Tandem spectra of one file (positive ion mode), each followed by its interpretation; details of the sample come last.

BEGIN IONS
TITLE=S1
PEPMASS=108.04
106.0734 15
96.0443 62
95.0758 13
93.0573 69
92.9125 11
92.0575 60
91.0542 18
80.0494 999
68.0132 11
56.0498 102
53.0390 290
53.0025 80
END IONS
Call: Unassigned. Eluted at 7.7 min.

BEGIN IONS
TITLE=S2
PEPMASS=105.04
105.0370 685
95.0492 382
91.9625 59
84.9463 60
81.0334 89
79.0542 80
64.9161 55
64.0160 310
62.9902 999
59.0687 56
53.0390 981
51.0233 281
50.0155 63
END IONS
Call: Unknown. Eluted at 7.7 min.

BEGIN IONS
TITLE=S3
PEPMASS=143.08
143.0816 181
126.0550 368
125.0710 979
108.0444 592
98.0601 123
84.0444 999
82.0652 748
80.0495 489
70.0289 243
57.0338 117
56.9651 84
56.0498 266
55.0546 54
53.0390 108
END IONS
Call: Small ions: 126.0550 C6H8NO2+, 125.0710 C6H9N2O+, 98.0601 C5H8NO+, 84.0444 C4H6NO+, 82.0652 C5H8N+, 80.0495 C5H6N+, 70.0289 C3H4NO+, 57.0338 C3H5O+, 56.0498 C3H6N+, 55.0546 C4H7+, 53.0390 C4H5+. Eluted at 7.4 min.

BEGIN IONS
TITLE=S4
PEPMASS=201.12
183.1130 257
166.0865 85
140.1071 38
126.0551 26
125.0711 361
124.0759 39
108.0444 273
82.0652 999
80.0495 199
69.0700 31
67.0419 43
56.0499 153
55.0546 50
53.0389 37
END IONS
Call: No annotation. Eluted at 7.4 min.

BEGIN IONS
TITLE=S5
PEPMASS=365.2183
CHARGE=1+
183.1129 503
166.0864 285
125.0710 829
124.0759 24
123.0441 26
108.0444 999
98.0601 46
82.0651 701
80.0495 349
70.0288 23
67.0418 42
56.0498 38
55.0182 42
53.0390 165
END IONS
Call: Possibly a dimer of the ion at 183.1129. Small ions: 166.0864 C9H12NO2+, 125.0710 C6H9N2O+, 108.0444 C6H6NO+, 82.0651 C5H8N+, 80.0495 C5H6N+, 53.0390 C4H5+. Eluted at 7.4 min.

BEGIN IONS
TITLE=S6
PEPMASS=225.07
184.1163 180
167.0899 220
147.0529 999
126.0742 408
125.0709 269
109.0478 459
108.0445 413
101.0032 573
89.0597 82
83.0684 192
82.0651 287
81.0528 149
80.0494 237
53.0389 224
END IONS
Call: Small ions: 125.0709 C6H9N2O+, 108.0445 C6H6NO+, 82.0651 C5H8N+, 80.0494 C5H6N+, 53.0389 C4H5+. Eluted at 7.7 min.

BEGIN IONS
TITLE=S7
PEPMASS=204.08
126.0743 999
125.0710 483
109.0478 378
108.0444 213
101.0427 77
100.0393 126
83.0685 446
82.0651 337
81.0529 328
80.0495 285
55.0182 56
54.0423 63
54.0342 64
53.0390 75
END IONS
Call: Small ions: 125.0710 C6H9N2O+, 100.0393 C4H6NO2+, 82.0651 C5H8N+, 80.0495 C5H6N+, 55.0182 C3H3O+, 54.0342 C3H4N+, 53.0390 C4H5+. Eluted at 7.5 min.

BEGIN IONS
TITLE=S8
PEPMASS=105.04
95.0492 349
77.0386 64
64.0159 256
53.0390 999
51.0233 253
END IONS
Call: Unassigned. Eluted at 7.5 min.

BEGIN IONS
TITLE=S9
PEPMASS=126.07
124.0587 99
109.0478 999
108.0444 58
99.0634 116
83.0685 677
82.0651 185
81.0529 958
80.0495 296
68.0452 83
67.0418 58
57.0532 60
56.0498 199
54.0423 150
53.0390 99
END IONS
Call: Unassigned. Eluted at 7.5 min.

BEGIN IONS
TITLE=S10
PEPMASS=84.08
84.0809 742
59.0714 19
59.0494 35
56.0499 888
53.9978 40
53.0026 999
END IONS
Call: Small ions: 56.0499 C3H6N+. Eluted at 7.5 min.

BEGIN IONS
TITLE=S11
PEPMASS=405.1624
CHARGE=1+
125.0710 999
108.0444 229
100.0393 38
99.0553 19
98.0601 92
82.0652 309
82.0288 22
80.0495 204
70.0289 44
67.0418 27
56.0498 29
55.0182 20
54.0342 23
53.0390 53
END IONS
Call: Small ions: 125.0710 C6H9N2O+, 108.0444 C6H6NO+, 98.0601 C5H8NO+, 82.0652 C5H8N+, 80.0495 C5H6N+, 53.0390 C4H5+. Eluted at 7.4 min.

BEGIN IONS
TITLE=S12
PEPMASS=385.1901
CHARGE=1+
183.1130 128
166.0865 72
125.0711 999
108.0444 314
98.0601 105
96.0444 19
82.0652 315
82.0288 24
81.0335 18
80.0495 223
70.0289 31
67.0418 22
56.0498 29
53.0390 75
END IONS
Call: Small ions: 166.0865 C9H12NO2+, 125.0711 C6H9N2O+, 108.0444 C6H6NO+, 98.0601 C5H8NO+, 82.0652 C5H8N+, 80.0495 C5H6N+, 53.0390 C4H5+. Eluted at 7.3 min.

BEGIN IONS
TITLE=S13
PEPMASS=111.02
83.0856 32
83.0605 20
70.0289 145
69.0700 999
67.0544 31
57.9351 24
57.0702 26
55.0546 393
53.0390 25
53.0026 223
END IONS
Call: Unknown. Eluted at 7.7 min.

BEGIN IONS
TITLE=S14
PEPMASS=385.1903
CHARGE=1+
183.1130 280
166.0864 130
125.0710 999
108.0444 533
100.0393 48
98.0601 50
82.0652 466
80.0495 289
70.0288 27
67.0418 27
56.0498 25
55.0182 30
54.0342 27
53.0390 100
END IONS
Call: Small ions: 166.0864 C9H12NO2+, 125.0710 C6H9N2O+, 108.0444 C6H6NO+, 82.0652 C5H8N+, 80.0495 C5H6N+, 53.0390 C4H5+. Eluted at 7.7 min.

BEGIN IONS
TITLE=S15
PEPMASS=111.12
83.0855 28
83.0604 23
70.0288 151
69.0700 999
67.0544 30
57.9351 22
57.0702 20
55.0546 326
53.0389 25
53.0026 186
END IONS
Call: Unknown. Eluted at 7.5 min.

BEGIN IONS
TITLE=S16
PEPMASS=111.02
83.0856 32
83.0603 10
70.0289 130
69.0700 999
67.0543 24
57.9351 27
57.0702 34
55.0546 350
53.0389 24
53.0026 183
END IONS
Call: Not annotated. Eluted at 7.5 min.

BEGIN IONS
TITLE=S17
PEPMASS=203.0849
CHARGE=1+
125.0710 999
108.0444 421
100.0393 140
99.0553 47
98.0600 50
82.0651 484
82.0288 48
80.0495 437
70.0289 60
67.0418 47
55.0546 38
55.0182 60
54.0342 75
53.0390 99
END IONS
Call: Small ions: 125.0710 C6H9N2O+, 100.0393 C4H6NO2+, 82.0651 C5H8N+, 80.0495 C5H6N+, 70.0289 C3H4NO+, 55.0182 C3H3O+, 54.0342 C3H4N+, 53.0390 C4H5+. Eluted at 7.7 min.

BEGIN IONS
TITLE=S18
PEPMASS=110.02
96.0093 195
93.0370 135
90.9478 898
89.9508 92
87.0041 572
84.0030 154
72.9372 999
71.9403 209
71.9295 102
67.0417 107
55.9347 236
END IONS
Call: Reads as inorganic or metal-containing ion. Estimated probability 0.80. Eluted at 7.4 min.

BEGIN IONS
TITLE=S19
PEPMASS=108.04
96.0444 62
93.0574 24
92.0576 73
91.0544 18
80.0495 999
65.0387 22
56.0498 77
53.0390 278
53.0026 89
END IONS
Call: Unknown. Eluted at 7.5 min.

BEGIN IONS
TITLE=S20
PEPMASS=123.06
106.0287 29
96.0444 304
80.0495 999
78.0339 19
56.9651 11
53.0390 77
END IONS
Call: Unassigned. Eluted at 7.4 min.

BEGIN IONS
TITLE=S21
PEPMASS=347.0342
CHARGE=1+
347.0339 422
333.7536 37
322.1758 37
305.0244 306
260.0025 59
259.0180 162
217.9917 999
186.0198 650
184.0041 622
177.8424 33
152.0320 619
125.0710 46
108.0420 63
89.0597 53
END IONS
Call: Small ions: 89.0597 C4H9O2+. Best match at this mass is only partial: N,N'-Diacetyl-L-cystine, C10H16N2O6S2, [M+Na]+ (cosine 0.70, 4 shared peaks). Eluted at 7.4 min.

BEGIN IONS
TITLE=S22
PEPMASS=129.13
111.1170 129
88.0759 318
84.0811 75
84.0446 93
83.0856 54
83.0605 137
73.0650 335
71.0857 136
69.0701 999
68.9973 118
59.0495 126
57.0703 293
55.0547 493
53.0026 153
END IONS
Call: Unassigned. Eluted at 7.6 min.

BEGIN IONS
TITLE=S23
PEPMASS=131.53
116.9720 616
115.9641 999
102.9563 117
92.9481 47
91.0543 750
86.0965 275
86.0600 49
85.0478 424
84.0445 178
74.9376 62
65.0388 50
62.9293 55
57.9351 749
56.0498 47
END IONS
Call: No annotation. Eluted at 7.7 min.

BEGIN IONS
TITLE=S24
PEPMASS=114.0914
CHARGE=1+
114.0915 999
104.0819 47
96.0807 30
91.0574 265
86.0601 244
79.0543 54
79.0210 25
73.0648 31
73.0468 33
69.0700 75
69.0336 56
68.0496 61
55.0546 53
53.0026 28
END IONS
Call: Small ions: 96.0807 C6H10N+, 86.0601 C4H8NO+, 73.0648 C4H9O+, 69.0700 C5H9+, 69.0336 C4H5O+, 68.0496 C4H6N+, 55.0546 C4H7+. Eluted at 7.6 min.

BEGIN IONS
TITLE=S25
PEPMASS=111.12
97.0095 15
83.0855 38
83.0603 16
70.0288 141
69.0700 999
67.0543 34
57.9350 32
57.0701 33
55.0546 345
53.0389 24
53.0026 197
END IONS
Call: Not annotated. Eluted at 7.7 min.

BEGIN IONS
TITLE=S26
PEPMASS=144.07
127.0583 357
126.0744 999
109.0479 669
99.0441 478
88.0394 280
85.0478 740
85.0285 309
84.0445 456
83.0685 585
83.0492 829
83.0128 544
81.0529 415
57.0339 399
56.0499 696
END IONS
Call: No confident match or formula. Eluted at 7.7 min.

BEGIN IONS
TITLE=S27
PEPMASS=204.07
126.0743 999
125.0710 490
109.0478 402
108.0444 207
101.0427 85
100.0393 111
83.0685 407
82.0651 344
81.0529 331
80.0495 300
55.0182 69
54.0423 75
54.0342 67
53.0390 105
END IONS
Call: Small ions: 100.0393 C4H6NO2+, 82.0651 C5H8N+, 80.0495 C5H6N+, 55.0182 C3H3O+, 54.0342 C3H4N+, 53.0390 C4H5+. Eluted at 7.4 min.

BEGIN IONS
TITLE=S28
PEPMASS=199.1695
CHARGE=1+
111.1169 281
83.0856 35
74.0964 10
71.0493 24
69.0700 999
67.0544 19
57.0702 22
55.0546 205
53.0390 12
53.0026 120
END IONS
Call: Small ions: 111.1169 C8H15+, 69.0700 C5H9+, 55.0546 C4H7+. Eluted at 7.7 min.

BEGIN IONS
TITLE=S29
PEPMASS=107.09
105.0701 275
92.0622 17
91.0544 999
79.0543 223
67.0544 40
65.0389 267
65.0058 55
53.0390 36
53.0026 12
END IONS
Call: Not annotated. Eluted at 7.6 min.

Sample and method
MS platform: Q Exactive
Study design: Reference metabolite standards were measured by pHILIC and HILIC LC-MS and MS/MS for metabolite identification. Standards were split into three mixtures to limit solubility, co-elution and isomer problems.
Method: MS/MS fragmentation, positive mode
Run type: standard
Material: metabolite standard mixture 3 (sugars, organic acids, phosphates, nucleotides)
Dataset: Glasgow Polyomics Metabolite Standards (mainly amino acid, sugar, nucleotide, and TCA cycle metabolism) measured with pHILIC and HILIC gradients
